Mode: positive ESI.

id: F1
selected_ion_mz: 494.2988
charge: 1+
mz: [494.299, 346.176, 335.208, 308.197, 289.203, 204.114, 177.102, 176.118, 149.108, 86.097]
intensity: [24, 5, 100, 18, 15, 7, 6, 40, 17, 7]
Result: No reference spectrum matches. Formula candidates: C24H40N5O6+ (100% of fragment height). Low-mass fragments fit 149.108 C9H13N2+, 86.097 C5H12N+. tR 4.5 min.

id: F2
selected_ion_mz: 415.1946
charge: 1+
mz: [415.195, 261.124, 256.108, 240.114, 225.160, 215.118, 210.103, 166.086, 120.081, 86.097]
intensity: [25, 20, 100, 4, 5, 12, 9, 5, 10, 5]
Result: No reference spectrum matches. No formula scored well. Low-mass fragments fit 120.081 C8H10N+, 86.097 C5H12N+. tR 4.1 min.

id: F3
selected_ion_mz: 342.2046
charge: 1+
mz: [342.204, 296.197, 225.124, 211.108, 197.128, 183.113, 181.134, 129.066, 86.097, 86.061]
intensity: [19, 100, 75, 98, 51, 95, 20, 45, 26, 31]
annotation: ["C16H28N3O5+ precursor", "C15H26N3O3+ (loss of CH2O2)", "C11H17N2O3+", "C10H15N2O3+", "C10H17N2O2+", "C9H15N2O2+", "C10H17N2O+", "C5H9N2O2+", "C5H12N+", "C4H8NO+"]
Result: Best ion formula, uncertain: C16H28N3O5+. tR 4.5 min.

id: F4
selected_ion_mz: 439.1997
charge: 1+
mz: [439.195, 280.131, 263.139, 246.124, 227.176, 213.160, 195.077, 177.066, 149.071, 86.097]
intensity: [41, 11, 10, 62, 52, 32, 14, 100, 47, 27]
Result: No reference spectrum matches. Formula candidates: C23H27N4O5+ (93% of fragment height). Low-mass fragments fit 86.097 C5H12N+. tR 4.4 min.

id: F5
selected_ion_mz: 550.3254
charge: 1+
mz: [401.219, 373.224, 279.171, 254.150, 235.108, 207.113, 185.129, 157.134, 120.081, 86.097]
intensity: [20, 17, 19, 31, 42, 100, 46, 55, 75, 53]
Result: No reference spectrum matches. No formula scored well. Low-mass fragments fit 120.081 C8H10N+, 86.097 C5H12N+. tR 4.1 min.

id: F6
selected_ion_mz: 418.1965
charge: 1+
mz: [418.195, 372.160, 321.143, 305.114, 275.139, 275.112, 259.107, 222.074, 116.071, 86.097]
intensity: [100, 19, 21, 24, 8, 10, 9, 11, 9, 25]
annotation: ["C19H29N3NaO6+ precursor", null, "C14H22N2NaO5+ (loss of C5H7NO)", null, "C15H19N2O3+", null, "C14H15N2O3+", "C9H13NNaO4+", "C5H10NO2+", "C5H12N+"]
Result: Best ion formula, uncertain: C19H29N3NaO6+. Another ion of the same compound would help confirm this. tR 4.5 min.

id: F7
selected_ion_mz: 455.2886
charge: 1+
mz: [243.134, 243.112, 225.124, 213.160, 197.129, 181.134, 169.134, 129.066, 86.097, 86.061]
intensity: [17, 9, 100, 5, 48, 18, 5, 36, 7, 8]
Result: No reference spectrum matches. No formula scored well. Low-mass fragments fit 129.066 C5H9N2O2+, 86.097 C5H12N+, 86.061 C4H8NO+. tR 3.9 min.

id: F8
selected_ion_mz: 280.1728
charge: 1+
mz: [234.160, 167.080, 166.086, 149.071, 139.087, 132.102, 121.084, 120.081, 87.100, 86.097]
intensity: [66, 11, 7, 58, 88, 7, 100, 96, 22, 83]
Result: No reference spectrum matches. No formula scored well. Low-mass fragments fit 120.081 C8H10N+, 86.097 C5H12N+. tR 4.1 min.

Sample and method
Source: Alteromonas
Instrument: Q Exactive
Sample: medium: iron-supplemented medium; extract: PPL SPE, not acidified; genotype: wild type
Dataset: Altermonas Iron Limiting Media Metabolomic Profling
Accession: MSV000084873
